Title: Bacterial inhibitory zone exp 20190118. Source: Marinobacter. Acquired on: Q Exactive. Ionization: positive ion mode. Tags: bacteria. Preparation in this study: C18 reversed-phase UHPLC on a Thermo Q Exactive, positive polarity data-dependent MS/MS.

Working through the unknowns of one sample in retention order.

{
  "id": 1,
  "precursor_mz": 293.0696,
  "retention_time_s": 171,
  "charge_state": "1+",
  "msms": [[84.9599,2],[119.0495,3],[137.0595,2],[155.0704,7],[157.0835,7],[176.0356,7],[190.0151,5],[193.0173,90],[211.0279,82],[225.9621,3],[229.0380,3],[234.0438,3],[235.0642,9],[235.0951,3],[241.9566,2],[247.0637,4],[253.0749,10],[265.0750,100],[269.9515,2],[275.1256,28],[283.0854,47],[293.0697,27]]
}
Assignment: Reads as metal adduct ion. (p = 0.66)

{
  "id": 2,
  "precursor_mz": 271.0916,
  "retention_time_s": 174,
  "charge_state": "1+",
  "msms": [[91.0541,2,"C7H7+"],[95.0855,2,"C7H11+"],[97.0648,3,"C6H9O+"],[107.0492,8,"C7H7O+"],[115.0753,7,"C6H11O2+"],[121.1013,3,"C9H13+"],[123.0418,3,"C5H8NaO2+"],[123.0802,3,"C8H11O+"],[141.0695,3,"C11H9+"],[151.0374,4,"C6H8NaO3+"],[157.0648,3,"C11H9O+"],[165.0482,17],[178.0772,2,"C14H10+•"],[179.0859,9,"C14H11+ (H5NaO4 lost)"],[182.0731,4,"C13H10O+•"],[197.0781,3],[197.0960,10,"C14H13O+ (H3NaO3 lost)"],[207.0805,10],[225.0915,10],[238.0631,2],[253.0860,19],[271.0939,100,"C14H16NaO4+ (precursor)"]]
}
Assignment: Ion C14H16NaO4+, likely [M+Na]+ of C14H16O4; structure open. (p = 0.92)

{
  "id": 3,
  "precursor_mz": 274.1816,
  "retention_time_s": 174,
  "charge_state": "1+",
  "msms": [[97.0648,8,"C6H9O+"],[101.0597,9,"C5H9O2+"],[107.0490,9,"C7H7O+"],[111.0803,8,"C7H11O+"],[112.1121,9,"C7H14N+"],[113.0599,13,"C6H9O2+"],[123.0803,9,"C8H11O+"],[145.0648,14,"C10H9O+"],[154.1224,22,"C9H16NO+"],[157.0652,13,"C11H9O+"],[174.0916,16,"C11H12NO+"],[175.0754,27,"C11H11O2+ (C6H13N lost)"],[192.1022,18,"C11H14NO2+ (C6H10 lost)"],[193.1226,14,"C12H17O2+ (C5H7N lost)"],[211.1328,8],[221.1171,17],[224.0593,9],[233.0779,8],[239.1274,23],[256.1699,10,"C17H22NO+ (H2O lost)"],[257.1379,9],[274.1801,100,"C17H24NO2+ (precursor)"]]
}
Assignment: Ion C17H24NO2+, likely [M+H]+ of C17H23NO2; structure open. (p = 0.71)

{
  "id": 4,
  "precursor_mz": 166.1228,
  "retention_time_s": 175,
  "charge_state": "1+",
  "msms": [[83.0857,10,"C6H11+ (C4H5NO lost)"],[84.0445,78,"C4H6NO+ (C6H10 lost)"],[166.1227,100,"C10H16NO+ (precursor)"]]
}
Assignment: Composition C10H16NO+; not identified further. (p = 0.98)

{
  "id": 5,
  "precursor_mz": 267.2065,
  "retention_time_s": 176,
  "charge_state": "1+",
  "msms": [[91.0544,8,"C7H7+"],[97.0649,8,"C6H9O+"],[105.0337,6,"C7H5O+"],[109.0650,7,"C7H9O+"],[113.0597,7,"C6H9O2+"],[119.0856,7,"C9H11+"],[123.0420,7],[123.0806,10,"C8H11O+"],[145.1014,6,"C11H13+"],[154.1228,100,"C9H16NO+"],[186.0992,6],[190.0943,6],[191.1068,6],[198.0998,6],[204.1107,8],[209.0790,14],[209.1163,7],[214.0949,13],[231.1387,6],[232.1055,15],[250.1155,11],[267.2066,52,"C15H27N2O2+ (precursor)"]]
}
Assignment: Ion C15H27N2O2+, likely [M+H]+ of C15H26N2O2; structure open. (p = 0.82)

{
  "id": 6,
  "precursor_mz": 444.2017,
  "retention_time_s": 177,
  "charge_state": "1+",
  "msms": [[107.0492,4],[119.0492,4],[121.0643,7,"C8H9O+"],[137.0597,13,"C8H9O2+"],[195.0799,4],[209.0959,7,"C15H13O+"],[219.0805,4,"C16H11O+"],[223.0751,4,"C15H11O2+"],[237.0912,30,"C16H13O2+"],[239.1069,5,"C16H15O2+"],[251.0703,5,"C16H11O3+"],[253.0856,14,"C16H13O3+"],[255.1015,22,"C16H15O3+"],[269.0801,4],[273.1122,11,"C16H17O4+"],[327.1381,6,"C23H19O2+"],[343.1333,21,"C23H19O3+"],[345.1482,16,"C23H21O3+ (CH9NO4 lost)"],[355.1327,52,"C24H19O3+ (H11NO4 lost)"],[361.1433,17,"C23H21O4+ (CH9NO3 lost)"],[373.1436,100,"C24H21O4+ (H9NO3 lost)"],[391.1541,29,"C24H23O5+ (2 H2O + NH3 lost)"]]
}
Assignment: [M+NH4]+ of C24H26O7; a weak lead is OCc1cc(CO)c(O)c(Cc2cc(CO)c(O)c(Cc3cccc(CO)c3O)c2)c1 or something close to it. Class: Benzene and substituted derivatives. (p = 0.51)

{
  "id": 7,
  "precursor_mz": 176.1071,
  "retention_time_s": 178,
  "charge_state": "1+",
  "msms": [[91.0543,2],[95.0492,2],[98.0601,10,"C5H8NO+ (C6H6 lost)"],[105.0336,70,"C7H5O+ (C4H9N lost)"],[125.0025,2],[153.0386,3],[176.1071,100,"C11H14NO+ (precursor)"]]
}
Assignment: Tentative composition C11H14NO+. (p = 0.86)

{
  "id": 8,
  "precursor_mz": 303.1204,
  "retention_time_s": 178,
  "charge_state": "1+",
  "msms": [[91.0544,1,"C7H7+"],[95.0492,1,"C6H7O+"],[97.0649,1,"C6H9O+"],[99.0806,2,"C6H11O+"],[105.0335,5,"C7H5O+"],[105.0700,1,"C8H9+"],[117.0699,2,"C9H9+"],[119.0855,1,"C9H11+"],[129.0700,1,"C10H9+"],[131.0853,1,"C10H11+"],[147.0811,2,"C10H11O+"],[157.0652,2,"C11H9O+"],[197.0786,11,"C8H14NaO4+"],[207.1180,1],[213.0910,1,"C14H13O2+ (CH7NaO3 lost)"],[225.1272,1],[247.0055,4],[262.0293,3],[267.1393,1],[271.0874,3],[285.1118,3,"C15H18NaO4+ (H2O lost)"],[303.1211,100,"C15H20NaO5+ (precursor)"]]
}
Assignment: Tentative composition C15H20NaO5+. (p = 0.79)

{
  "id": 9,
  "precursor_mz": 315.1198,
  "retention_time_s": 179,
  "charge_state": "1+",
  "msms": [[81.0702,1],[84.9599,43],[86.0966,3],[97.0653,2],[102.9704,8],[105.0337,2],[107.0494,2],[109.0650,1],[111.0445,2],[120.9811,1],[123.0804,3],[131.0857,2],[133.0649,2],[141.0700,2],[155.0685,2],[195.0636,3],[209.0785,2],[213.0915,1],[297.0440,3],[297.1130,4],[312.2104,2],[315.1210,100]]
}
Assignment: Tentative composition C16H20NaO5+. Another ion of the same compound would help confirm this.

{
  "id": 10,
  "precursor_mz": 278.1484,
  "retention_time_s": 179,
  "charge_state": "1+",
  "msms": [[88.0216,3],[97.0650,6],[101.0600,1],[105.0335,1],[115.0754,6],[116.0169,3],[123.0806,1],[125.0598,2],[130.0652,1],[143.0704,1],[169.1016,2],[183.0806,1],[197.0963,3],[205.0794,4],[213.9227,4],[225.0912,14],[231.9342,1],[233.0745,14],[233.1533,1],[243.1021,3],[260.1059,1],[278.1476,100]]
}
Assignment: Composition C12H21N3NaO3+; not identified further. Another ion of the same compound would help confirm this.

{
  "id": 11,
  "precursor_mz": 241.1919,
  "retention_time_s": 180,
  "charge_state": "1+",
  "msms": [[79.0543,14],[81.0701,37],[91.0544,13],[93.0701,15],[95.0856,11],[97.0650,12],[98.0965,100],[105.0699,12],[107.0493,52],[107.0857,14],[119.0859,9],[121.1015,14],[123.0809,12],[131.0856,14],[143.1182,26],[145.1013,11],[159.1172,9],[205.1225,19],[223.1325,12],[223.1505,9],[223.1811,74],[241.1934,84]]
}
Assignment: Mass differences fit H2O to 223.1811. Candidate ion formulas, none certain: C13H25N2O2+ (score 0.85, explains 88%). Assuming C13H25N2O2+: fragments: 223.1811 C13H23N2O+, 159.1172 C12H15+, 145.1013 C11H13+, 143.1182 C7H15N2O+, 131.0856 C10H11+, 123.0809 C8H11O+, 121.1015 C9H13+, 119.0859 C9H11+, 107.0857 C8H11+, 107.0493 C7H7O+, 105.0699 C8H9+, 98.0965 C6H12N+, 97.0650 C6H9O+, 95.0856 C7H11+, 93.0701 C7H9+, 91.0544 C7H7+, 81.0701 C6H9+, 79.0543 C6H7+. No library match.

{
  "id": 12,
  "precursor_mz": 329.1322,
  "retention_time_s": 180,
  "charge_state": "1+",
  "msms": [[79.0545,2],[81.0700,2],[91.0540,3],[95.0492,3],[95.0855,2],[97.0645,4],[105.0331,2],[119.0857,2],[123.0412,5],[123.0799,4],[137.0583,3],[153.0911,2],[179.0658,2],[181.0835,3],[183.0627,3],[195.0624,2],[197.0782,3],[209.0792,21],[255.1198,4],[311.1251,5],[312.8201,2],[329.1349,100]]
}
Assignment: Candidate ion formulas, none certain: C12H22N2NaO7+ (score 0.62, explains 90%). The first would be C12H22N2O7 as [M+Na]+. Assuming C12H22N2NaO7+: assigned ions: 209.0792 C9H14NaO4+, 183.0627 C7H12NaO4+, 181.0835 C8H14NaO3+, 179.0658 C5H11N2O5+, 153.0911 C9H13O2+, 137.0583 C6H10NaO2+, 123.0799 C8H11O+, 119.0857 C9H11+, 105.0331 C7H5O+, 97.0645 C6H9O+, 95.0855 C7H11+, 95.0492 C6H7O+, 91.0540 C7H7+, 81.0700 C6H9+, 79.0545 C6H7+. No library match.

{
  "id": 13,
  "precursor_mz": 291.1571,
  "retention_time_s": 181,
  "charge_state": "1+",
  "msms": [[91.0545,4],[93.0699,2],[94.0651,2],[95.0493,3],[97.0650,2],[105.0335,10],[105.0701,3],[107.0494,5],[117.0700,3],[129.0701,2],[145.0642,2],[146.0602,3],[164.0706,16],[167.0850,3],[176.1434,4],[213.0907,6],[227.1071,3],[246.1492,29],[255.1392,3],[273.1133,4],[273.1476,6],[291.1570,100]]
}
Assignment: Tentative composition C15H24NaO4+. A better scan would help confirm this.

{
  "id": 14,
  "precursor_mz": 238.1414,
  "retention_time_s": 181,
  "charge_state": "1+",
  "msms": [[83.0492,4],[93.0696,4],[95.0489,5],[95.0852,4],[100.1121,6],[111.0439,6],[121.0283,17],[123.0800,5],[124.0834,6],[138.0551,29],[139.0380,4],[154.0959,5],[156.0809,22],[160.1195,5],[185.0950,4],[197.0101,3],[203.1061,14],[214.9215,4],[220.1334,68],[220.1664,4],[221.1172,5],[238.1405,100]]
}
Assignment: Composition C11H21NNaO3+; not identified further. Another ion of the same compound would help confirm this.

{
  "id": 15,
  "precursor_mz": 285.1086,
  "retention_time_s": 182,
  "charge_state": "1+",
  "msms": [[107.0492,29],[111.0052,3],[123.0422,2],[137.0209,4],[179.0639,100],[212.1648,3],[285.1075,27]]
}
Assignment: Tentative composition C15H18NaO4+. Another ion of the same compound would help confirm this. Much of the strong signal is not assigned to this ion.

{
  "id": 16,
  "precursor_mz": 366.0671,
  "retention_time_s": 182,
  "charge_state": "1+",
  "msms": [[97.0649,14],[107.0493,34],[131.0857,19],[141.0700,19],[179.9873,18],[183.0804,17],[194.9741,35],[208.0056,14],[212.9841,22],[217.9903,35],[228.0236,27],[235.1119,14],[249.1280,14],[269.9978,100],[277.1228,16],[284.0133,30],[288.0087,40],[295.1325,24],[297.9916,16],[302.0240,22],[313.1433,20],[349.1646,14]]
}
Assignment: Small ions: 141.0700 C11H9+, 131.0857 C10H11+. No confident formula. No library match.

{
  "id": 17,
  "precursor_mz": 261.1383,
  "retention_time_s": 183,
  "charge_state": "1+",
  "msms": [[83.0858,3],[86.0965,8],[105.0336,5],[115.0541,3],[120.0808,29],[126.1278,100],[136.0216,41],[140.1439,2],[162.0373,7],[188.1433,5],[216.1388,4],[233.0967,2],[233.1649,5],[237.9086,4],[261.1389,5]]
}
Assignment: Small ions: 126.1278 C8H16N+, 86.0965 C5H12N+. No confident formula. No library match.

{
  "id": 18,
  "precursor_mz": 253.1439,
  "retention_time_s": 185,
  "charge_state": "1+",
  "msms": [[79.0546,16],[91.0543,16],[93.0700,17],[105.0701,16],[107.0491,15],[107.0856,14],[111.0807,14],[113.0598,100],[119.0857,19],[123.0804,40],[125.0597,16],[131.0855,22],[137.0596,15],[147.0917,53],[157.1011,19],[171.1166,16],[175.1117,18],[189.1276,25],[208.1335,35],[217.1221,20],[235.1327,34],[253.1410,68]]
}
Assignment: Mass differences fit H2O to 235.1327, 2 H2O to 217.1221, CH2O2 + H2O to 189.1276, C6H10O4 to 107.0856. Small ions: 147.0917 C9H11N2+, 131.0855 C10H11+, 119.0857 C9H11+, 107.0856 C8H11+, 105.0701 C8H9+, 93.0700 C7H9+, 91.0543 C7H7+, 79.0546 C6H7+. Possible markers: 91.0543 (benzyl or tropylium). No confident formula. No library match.

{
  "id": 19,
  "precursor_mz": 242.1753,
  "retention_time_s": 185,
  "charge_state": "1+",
  "msms": [[81.0701,4],[83.0857,8,"C6H11+"],[96.0809,10,"C6H10N+"],[99.0807,4,"C6H11O+"],[100.1121,8,"C6H14N+"],[114.0914,9,"C6H12NO+"],[124.0758,27,"C7H10NO+"],[125.0598,13,"C7H9O2+"],[142.0864,62,"C7H12NO2+"],[143.0703,4],[161.0960,3],[196.1696,22,"C12H22NO+ (CH2O2 lost)"],[224.1647,100,"C13H22NO2+ (H2O lost)"],[242.1749,18,"C13H24NO3+ (precursor)"]]
}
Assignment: [M+H]+ of C13H23NO3; best candidate, uncertain: 7-(cyclohexylamino)-7-oxoheptanoic acid, O=C(O)CCCCCC(=O)NC1CCCCC1. Class: Fatty Acyls. (p = 0.59).
Structure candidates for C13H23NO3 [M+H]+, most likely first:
  0.59 7-(cyclohexylamino)-7-oxoheptanoic acid, O=C(O)CCCCCC(=O)NC1CCCCC1
  0.41 other

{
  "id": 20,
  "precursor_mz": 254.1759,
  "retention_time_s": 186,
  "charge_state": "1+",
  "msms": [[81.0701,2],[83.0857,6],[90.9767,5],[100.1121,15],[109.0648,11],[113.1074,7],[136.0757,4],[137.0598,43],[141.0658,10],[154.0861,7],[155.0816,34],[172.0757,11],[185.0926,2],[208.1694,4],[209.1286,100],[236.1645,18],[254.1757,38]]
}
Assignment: Tentative composition C14H24NO3+. Much of the strong signal is not assigned to this ion.

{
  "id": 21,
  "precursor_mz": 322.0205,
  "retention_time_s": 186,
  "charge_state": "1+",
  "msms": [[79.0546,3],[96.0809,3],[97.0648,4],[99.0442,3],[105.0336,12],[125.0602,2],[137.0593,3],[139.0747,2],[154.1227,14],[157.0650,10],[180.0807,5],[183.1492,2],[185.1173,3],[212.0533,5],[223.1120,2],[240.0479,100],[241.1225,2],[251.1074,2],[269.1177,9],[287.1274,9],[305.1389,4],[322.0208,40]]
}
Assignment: Candidate ion formulas, none certain: C14H12NO4S2+ (score 0.26, explains 62%); C8H11F3NO7S+ (score 0.15, explains 57%). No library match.

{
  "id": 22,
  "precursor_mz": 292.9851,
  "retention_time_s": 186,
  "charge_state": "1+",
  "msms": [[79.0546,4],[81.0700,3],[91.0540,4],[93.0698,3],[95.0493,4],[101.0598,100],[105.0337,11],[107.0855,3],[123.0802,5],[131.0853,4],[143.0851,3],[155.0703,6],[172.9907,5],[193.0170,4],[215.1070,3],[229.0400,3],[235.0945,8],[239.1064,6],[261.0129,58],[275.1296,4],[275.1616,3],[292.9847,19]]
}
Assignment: Tentative composition C10H10N2NaOS3+. Another ion of the same compound would help confirm this.
